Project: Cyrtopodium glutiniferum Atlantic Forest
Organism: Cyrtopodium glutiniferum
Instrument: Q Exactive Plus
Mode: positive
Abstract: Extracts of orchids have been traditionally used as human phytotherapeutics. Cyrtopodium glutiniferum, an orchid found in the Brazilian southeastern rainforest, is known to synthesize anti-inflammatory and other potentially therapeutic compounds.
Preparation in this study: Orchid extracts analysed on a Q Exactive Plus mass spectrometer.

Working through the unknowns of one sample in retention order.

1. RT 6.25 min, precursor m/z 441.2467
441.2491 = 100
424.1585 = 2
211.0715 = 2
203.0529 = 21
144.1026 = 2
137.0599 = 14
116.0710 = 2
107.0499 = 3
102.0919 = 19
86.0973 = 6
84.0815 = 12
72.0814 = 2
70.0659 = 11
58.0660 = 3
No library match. No confident formula. Low-mass fragments fit 144.1026 C7H14NO2+, 116.0710 C5H10NO2+, 107.0499 C7H7O+, 102.0919 C5H12NO+, 86.0973 C5H12N+, 84.0815 C5H10N+, 72.0814 C4H10N+, 70.0659 C4H8N+. Commonly read as 86.0973 (leucine or isoleucine immonium), 84.0815 (lysine or pipecolate immonium), 70.0659 (proline immonium), though other structures fit.

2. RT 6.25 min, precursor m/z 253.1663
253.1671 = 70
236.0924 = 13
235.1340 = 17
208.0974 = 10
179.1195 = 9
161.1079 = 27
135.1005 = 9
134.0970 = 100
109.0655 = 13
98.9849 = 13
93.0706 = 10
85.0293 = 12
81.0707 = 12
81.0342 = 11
Tentative composition C12H21N4O2+. The call may need more than this one scan. Estimated probability 0.54.
Candidates for C12H20N4O2 [M+H]+, with the chance of each: Hexazinone, CN(C)c1nc(=O)n(C2CCCCC2)c(=O)n1C: 29% | something else: 71%
Annotated peaks: 253.1671 C12H21N4O2+ precursor | 179.1195 C10H15N2O+ (loss of C2H6N2O) | 161.1079 C10H13N2+ (loss of C2H8N2O2) | 134.0970 C9H12N+ | 109.0655 C7H9O+ | 93.0706 C7H9+ | 85.0293 C4H5O2+ | 81.0707 C6H9+ | 81.0342 C5H5O+

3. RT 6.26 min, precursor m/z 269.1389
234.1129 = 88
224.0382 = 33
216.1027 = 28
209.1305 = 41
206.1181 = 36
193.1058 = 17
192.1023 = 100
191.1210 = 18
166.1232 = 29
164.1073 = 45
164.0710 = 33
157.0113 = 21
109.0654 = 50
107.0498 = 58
Ion formula C14H21O5+; adduct and structure open. A better scan would help confirm this. Some main peaks are unassigned, so the spectrum may be mixed.

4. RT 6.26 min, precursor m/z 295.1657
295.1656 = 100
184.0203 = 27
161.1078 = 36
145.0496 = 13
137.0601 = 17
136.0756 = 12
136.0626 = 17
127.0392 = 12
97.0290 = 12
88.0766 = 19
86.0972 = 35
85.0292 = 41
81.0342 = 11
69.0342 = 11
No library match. Tentative formulas, best first: C15H23N2O4+ 0.45. Low-mass fragments fit 161.1078 C10H13N2+, 136.0626 C5H6N5+, 127.0392 C6H7O3+, 97.0290 C5H5O2+, 88.0766 C4H10NO+, 86.0972 C5H12N+, 85.0292 C4H5O2+, 81.0342 C5H5O+, 69.0342 C4H5O+. Commonly read as 136.0626 (protonated adenine), 86.0972 (leucine or isoleucine immonium), though other structures fit.

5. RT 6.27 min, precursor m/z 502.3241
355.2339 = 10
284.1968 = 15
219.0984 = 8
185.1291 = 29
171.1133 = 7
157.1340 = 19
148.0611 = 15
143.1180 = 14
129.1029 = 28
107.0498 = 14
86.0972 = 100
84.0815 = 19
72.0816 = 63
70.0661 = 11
Likely formula C23H43N5O7 ([M+H]+, ion C23H44N5O7+). A better scan would help confirm this. Estimated probability 0.84.
Annotated peaks: 219.0984 C8H15N2O5+ | 185.1291 C9H17N2O2+ | 171.1133 C8H15N2O2+ | 157.1340 C8H17N2O+ | 148.0611 C5H10NO4+ | 143.1180 C7H15N2O+ | 129.1029 C6H13N2O+ | 107.0498 C7H7O+ | 86.0972 C5H12N+ | 84.0815 C5H10N+ | 72.0816 C4H10N+ | 70.0661 C4H8N+

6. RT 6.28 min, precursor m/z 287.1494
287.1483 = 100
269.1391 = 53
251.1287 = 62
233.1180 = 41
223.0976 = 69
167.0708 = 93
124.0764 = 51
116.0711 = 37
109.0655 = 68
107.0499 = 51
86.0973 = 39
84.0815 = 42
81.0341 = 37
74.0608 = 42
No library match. No confident formula. Precursor loses H2O to 269.1391, 2 H2O to 251.1287, 3 H2O to 233.1180. Low-mass fragments fit 124.0764 C7H10NO+, 116.0711 C5H10NO2+, 109.0655 C7H9O+, 107.0499 C7H7O+, 86.0973 C5H12N+, 84.0815 C5H10N+, 81.0341 C5H5O+, 74.0608 C3H8NO+. Commonly read as 86.0973 (leucine or isoleucine immonium), 84.0815 (lysine or pipecolate immonium), though other structures fit.

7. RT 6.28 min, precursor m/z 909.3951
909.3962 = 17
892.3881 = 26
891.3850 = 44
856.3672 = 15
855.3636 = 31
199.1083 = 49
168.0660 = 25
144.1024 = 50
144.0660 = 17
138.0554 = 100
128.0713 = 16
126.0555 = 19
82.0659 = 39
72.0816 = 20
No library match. No confident formula. Low-mass fragments fit 168.0660 C8H10NO3+, 144.1024 C7H14NO2+, 144.0660 C6H10NO3+, 138.0554 C7H8NO2+, 128.0713 C6H10NO2+, 126.0555 C6H8NO2+, 82.0659 C5H8N+, 72.0816 C4H10N+.

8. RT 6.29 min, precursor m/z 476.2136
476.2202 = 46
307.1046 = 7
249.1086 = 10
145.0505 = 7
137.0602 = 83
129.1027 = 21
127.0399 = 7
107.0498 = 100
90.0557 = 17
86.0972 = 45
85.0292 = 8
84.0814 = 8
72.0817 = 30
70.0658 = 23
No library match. No confident formula. Low-mass fragments fit 145.0505 C6H9O4+, 129.1027 C6H13N2O+, 127.0399 C6H7O3+, 107.0498 C7H7O+, 90.0557 C3H8NO2+, 86.0972 C5H12N+, 85.0292 C4H5O2+, 84.0814 C5H10N+, 70.0658 C4H8N+. Commonly read as 86.0972 (leucine or isoleucine immonium), 70.0658 (proline immonium), though other structures fit.

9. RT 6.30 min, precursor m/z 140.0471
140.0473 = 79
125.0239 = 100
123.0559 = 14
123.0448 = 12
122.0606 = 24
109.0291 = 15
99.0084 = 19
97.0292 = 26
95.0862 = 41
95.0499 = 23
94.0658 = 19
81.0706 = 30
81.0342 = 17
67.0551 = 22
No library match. No confident formula. Low-mass fragments fit 125.0239 C6H5O3+, 123.0448 C7H7O2+, 109.0291 C6H5O2+, 99.0084 C4H3O3+, 97.0292 C5H5O2+, 95.0499 C6H7O+, 81.0342 C5H5O+.

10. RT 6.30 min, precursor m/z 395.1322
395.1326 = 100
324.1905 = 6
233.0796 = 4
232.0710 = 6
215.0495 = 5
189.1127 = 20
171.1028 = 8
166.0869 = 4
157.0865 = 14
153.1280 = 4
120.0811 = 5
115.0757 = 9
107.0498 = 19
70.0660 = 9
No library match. No confident formula. Precursor loses C6H10O5 to 233.0796. Low-mass fragments fit 171.1028 C9H15O3+, 157.0865 C8H13O3+, 153.1280 C10H17O+, 120.0811 C8H10N+, 115.0757 C6H11O2+, 107.0498 C7H7O+, 70.0660 C4H8N+. Commonly read as 120.0811 (phenylalanine immonium), 70.0660 (proline immonium), though other structures fit.

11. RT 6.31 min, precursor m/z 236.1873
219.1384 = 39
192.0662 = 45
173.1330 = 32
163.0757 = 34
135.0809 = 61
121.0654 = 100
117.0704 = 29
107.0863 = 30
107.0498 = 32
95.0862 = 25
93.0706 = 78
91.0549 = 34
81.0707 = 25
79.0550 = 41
Ion formula C12H22N5+; adduct and structure open. A better scan would help confirm this. Some main peaks are unassigned, so the spectrum may be mixed.

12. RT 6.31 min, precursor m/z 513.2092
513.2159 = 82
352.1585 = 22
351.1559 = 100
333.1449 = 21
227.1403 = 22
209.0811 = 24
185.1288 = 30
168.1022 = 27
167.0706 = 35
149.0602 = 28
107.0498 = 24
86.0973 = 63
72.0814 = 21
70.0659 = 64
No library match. No confident formula. Low-mass fragments fit 107.0498 C7H7O+, 86.0973 C5H12N+, 72.0814 C4H10N+, 70.0659 C4H8N+. Commonly read as 86.0973 (leucine or isoleucine immonium), 70.0659 (proline immonium), though other structures fit.

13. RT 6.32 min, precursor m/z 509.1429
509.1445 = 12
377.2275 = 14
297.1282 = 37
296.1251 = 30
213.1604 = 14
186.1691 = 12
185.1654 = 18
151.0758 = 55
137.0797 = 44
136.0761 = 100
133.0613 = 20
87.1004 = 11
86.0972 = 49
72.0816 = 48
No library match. No confident formula. Low-mass fragments fit 136.0761 C8H10NO+, 86.0972 C5H12N+, 72.0816 C4H10N+. Commonly read as 136.0761 (tyrosine immonium), 86.0972 (leucine or isoleucine immonium), though other structures fit.

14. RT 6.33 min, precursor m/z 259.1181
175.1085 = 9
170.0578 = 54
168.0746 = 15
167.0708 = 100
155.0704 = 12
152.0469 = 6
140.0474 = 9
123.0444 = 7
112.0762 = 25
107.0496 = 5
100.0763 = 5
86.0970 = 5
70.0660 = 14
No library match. No confident formula. Low-mass fragments fit 123.0444 C7H7O2+, 112.0762 C6H10NO+.

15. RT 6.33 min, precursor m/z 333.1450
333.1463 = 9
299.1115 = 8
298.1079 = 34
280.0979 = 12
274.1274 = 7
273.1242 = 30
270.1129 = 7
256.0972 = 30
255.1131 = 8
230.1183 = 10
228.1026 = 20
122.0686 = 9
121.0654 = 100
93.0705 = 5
Tentative composition C17H21N2O5+. Estimated probability 0.79.
Annotated peaks: 333.1463 C17H21N2O5+ precursor | 280.0979 C17H14NO3+ (loss of 2 H2O + NH3) | 273.1242 C15H17N2O3+ (loss of C2H4O2) | 270.1129 C16H16NO3+ (loss of CH5NO2) | 256.0972 C15H14NO3+ (loss of C2H7NO2) | 255.1131 C15H15N2O2+ (loss of C2H6O3) | 230.1183 C14H16NO2+ | 228.1026 C14H14NO2+ | 121.0654 C8H9O+ | 93.0705 C7H9+

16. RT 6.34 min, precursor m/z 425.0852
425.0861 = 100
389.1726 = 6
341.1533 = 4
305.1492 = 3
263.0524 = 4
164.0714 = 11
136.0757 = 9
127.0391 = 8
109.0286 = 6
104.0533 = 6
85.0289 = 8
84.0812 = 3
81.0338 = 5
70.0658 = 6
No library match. No confident formula. Low-mass fragments fit 109.0286 C6H5O2+, 85.0289 C4H5O2+, 84.0812 C5H10N+, 81.0338 C5H5O+, 70.0658 C4H8N+. Commonly read as 84.0812 (lysine or pipecolate immonium), 70.0658 (proline immonium), though other structures fit.

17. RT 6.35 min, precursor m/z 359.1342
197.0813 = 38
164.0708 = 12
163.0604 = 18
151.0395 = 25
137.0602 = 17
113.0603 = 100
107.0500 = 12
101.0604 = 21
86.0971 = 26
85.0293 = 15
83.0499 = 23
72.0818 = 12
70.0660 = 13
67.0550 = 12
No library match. No confident formula. Precursor loses C6H10O5 to 197.0813. Low-mass fragments fit 151.0395 C8H7O3+, 113.0603 C6H9O2+, 107.0500 C7H7O+, 101.0604 C5H9O2+, 86.0971 C5H12N+, 85.0293 C4H5O2+, 83.0499 C5H7O+, 67.0550 C5H7+. Commonly read as 86.0971 (leucine or isoleucine immonium), though other structures fit.

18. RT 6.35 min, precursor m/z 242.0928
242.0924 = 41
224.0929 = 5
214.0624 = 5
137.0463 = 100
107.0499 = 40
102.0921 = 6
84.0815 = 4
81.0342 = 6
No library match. No confident formula. Low-mass fragments fit 107.0499 C7H7O+, 102.0921 C5H12NO+, 81.0342 C5H5O+.

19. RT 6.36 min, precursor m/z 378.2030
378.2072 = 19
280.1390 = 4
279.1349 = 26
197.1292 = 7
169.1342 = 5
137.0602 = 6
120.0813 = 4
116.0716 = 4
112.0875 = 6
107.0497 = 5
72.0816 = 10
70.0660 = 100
Tentatively Val-Pro-Tyr, CC(C)C(N)C(=O)N1CCCC1C(=O)NC(Cc1ccc(O)cc1)C(=O)O or a related isomer (C19H27N3O5, [M+H]+). Estimated probability 0.52.
Candidates for C19H27N3O5 [M+H]+, with the chance of each: Val-Pro-Tyr, CC(C)C(N)C(=O)N1CCCC1C(=O)NC(Cc1ccc(O)cc1)C(=O)O: 38% | something else: 62%
Annotated peaks: 378.2072 C19H28N3O5+ precursor | 279.1349 C14H19N2O4+ (loss of C5H9NO) | 197.1292 C10H17N2O2+ | 169.1342 C9H17N2O+ | 137.0602 C8H9O2+ | 120.0813 C8H10N+ | 116.0716 C5H10NO2+ | 112.0875 C5H10N3+ | 107.0497 C7H7O+ | 72.0816 C4H10N+ | 70.0660 C4H8N+

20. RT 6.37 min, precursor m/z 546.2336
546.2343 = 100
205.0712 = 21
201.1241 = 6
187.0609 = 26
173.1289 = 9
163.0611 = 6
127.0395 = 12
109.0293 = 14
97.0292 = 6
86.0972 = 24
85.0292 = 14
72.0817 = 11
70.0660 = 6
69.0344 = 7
Likely formula C24H37N5O7 ([M+K]+, ion C24H37KN5O7+). Another ion of the same compound would help confirm this. Estimated probability 0.80.
Annotated peaks: 546.2343 C24H37KN5O7+ precursor | 201.1241 C9H17N2O3+ | 173.1289 C8H17N2O2+ | 163.0611 C6H11O5+ | 109.0293 C6H5O2+ | 97.0292 C5H5O2+ | 86.0972 C5H12N+ | 85.0292 C4H5O2+ | 72.0817 C4H10N+ | 70.0660 C4H8N+ | 69.0344 C4H5O+

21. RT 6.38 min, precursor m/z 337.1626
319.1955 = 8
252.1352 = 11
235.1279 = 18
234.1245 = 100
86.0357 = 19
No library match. No confident formula.

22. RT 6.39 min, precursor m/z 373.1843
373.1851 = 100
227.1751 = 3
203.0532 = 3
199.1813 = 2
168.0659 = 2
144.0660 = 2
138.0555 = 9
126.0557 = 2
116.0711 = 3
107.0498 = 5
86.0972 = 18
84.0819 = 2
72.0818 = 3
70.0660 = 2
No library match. No confident formula. Low-mass fragments fit 168.0659 C8H10NO3+, 144.0660 C6H10NO3+, 138.0555 C7H8NO2+, 126.0557 C6H8NO2+, 116.0711 C5H10NO2+, 107.0498 C7H7O+, 86.0972 C5H12N+. Commonly read as 86.0972 (leucine or isoleucine immonium), though other structures fit.

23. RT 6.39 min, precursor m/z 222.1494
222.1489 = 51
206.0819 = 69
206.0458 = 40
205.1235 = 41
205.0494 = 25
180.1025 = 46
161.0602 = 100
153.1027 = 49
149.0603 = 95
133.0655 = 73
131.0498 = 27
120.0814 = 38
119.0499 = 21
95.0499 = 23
Tentative composition C13H20NO2+. Estimated probability 0.79.
Annotated peaks: 222.1489 C13H20NO2+ precursor | 205.1235 C13H17O2+ (loss of NH3) | 180.1025 C10H14NO2+ (loss of C3H6) | 149.0603 C9H9O2+ (loss of C4H11N) | 133.0655 C9H9O+ (loss of C4H11NO) | 120.0814 C8H10N+ | 119.0499 C8H7O+ | 95.0499 C6H7O+

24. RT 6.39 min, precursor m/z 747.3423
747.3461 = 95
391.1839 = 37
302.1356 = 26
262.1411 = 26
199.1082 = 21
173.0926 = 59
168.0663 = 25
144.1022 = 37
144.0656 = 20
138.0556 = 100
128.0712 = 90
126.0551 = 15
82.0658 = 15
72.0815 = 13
Likely formula C31H50N6O15 ([M+H]+, ion C31H51N6O15+). Estimated probability 0.75.
Annotated peaks: 747.3461 C31H51N6O15+ precursor | 302.1356 C12H20N3O6+ | 262.1411 C10H20N3O5+ | 199.1082 C9H15N2O3+ | 173.0926 C7H13N2O3+ | 168.0663 C8H10NO3+ | 144.1022 C7H14NO2+ | 144.0656 C6H10NO3+ | 138.0556 C7H8NO2+ | 128.0712 C6H10NO2+ | 126.0551 C6H8NO2+ | 82.0658 C5H8N+ | 72.0815 C4H10N+

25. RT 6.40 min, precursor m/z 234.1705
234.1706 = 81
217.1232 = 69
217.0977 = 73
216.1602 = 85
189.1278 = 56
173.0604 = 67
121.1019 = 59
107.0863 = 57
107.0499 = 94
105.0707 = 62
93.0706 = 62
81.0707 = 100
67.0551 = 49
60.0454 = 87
Tentative composition C11H24NO4+. Estimated probability 0.77.
Annotated peaks: 234.1706 C11H24NO4+ precursor | 216.1602 C11H22NO3+ (loss of H2O) | 121.1019 C9H13+ | 107.0863 C8H11+ | 107.0499 C7H7O+ | 105.0707 C8H9+ | 93.0706 C7H9+ | 81.0707 C6H9+ | 67.0551 C5H7+ | 60.0454 C2H6NO+

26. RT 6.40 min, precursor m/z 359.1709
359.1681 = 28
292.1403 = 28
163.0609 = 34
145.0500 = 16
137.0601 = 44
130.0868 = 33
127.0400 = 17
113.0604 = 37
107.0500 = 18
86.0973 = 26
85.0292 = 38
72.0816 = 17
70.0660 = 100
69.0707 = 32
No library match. No confident formula. Low-mass fragments fit 163.0609 C6H11O5+, 145.0500 C6H9O4+, 130.0868 C6H12NO2+, 127.0400 C6H7O3+, 113.0604 C6H9O2+, 107.0500 C7H7O+, 86.0973 C5H12N+, 85.0292 C4H5O2+, 72.0816 C4H10N+. Commonly read as 163.0609 (hexose oxonium), 86.0973 (leucine or isoleucine immonium), though other structures fit.

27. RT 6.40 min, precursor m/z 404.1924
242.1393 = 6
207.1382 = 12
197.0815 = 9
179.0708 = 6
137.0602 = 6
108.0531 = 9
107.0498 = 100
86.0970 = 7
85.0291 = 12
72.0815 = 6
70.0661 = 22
Tentative composition C18H30NO9+. Estimated probability 0.64.
Annotated peaks: 242.1393 C12H20NO4+ | 207.1382 C13H19O2+ | 197.0815 C10H13O4+ | 179.0708 C10H11O3+ | 137.0602 C8H9O2+ | 107.0498 C7H7O+ | 85.0291 C4H5O2+

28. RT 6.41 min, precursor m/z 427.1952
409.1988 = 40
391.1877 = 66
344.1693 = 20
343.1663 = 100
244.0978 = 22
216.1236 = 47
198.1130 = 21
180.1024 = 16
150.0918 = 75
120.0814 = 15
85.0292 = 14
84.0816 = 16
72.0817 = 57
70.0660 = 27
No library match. No confident formula. Low-mass fragments fit 150.0918 C9H12NO+, 120.0814 C8H10N+, 85.0292 C4H5O2+, 84.0816 C5H10N+. Commonly read as 120.0814 (phenylalanine immonium), 84.0816 (lysine or pipecolate immonium), though other structures fit.

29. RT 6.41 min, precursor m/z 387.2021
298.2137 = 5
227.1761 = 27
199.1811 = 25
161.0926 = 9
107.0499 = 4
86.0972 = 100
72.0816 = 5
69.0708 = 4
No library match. No confident formula. Low-mass fragments fit 161.0926 C6H13N2O3+, 86.0972 C5H12N+, 72.0816 C4H10N+. Commonly read as 86.0972 (leucine or isoleucine immonium), though other structures fit.
